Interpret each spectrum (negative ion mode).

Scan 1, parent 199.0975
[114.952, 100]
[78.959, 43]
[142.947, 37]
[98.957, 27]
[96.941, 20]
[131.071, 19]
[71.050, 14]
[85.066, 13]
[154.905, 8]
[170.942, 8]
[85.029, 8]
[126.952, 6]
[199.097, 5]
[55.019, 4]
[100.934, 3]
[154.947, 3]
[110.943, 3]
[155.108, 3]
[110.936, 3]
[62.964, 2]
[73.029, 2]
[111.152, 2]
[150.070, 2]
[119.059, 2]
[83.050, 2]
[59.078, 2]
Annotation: Tentative composition C10H15O4-. Much of the strong signal is not assigned to this ion. RT = 5.2 min Energy setting: 60.

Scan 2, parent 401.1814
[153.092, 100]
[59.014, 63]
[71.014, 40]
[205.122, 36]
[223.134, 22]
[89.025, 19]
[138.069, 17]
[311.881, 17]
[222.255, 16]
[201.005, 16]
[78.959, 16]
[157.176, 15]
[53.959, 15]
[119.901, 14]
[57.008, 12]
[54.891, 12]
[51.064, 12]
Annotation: Tentative composition C19H29O9-. RT = 5.3 min Energy setting: 60.
Peak formulas, by exact mass: 59.014 C2H3O2-; 71.014 C3H3O2-; 89.025 C3H5O3-; 138.069 C8H10O2-•; 153.092 C9H13O2-; 201.005 C7H5O7-; 223.134 C13H19O3-

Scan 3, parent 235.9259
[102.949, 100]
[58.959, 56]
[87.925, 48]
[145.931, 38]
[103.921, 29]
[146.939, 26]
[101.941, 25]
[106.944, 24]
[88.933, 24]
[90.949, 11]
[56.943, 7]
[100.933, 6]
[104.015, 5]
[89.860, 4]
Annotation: Reads as inorganic or metal-containing ion. RT = 5.2 min Energy setting: 60.

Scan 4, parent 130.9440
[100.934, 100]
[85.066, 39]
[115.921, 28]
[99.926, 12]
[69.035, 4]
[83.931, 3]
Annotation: Reads as inorganic or metal-containing ion. The spectrum may be mixed. RT = 5.2 min Energy setting: 60.

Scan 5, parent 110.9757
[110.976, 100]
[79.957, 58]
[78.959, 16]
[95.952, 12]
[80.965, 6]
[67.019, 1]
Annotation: Likely magnesium adduct ion: MgC3H3OS-. RT = 5.2 min Energy setting: 60.

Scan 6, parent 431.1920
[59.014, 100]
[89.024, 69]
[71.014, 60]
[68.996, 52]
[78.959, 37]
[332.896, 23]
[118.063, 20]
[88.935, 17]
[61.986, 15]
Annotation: Tentative composition C20H31O10-. RT = 5.2 min Energy setting: 60.
Peak formulas, by exact mass: 59.014 C2H3O2-; 71.014 C3H3O2-; 89.024 C3H5O3-

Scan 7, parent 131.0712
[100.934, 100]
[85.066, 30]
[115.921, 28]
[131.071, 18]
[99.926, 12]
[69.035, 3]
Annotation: Reads as inorganic or metal-containing ion. RT = 5.2 min Energy setting: 60.

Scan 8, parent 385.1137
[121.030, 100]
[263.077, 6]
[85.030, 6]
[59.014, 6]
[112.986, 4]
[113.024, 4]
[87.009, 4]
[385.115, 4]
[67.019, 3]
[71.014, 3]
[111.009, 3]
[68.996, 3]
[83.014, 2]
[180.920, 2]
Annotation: Tentatively COC1C(C(=O)O)OC(OCC(O)COC(=O)c2ccccc2)C(O)C1O or a related isomer (C17H22O10, [M-H]-). Likely class: Organooxygen compounds. RT = 5.2 min Energy setting: 60.
Peak formulas, by exact mass: 59.014 C2H3O2-; 85.030 C4H5O2-; 113.024 C5H5O3-; 121.030 C7H5O2-; 263.077 C10H15O8-; 385.115 C17H21O10- (precursor)

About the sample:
Species: Quercus ilex
Mass spectrometer: Thermo Q Exactive Orbitrap
Method: negative mode
Material: leaf
Treatment: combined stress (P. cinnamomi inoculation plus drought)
Time: day 12
Run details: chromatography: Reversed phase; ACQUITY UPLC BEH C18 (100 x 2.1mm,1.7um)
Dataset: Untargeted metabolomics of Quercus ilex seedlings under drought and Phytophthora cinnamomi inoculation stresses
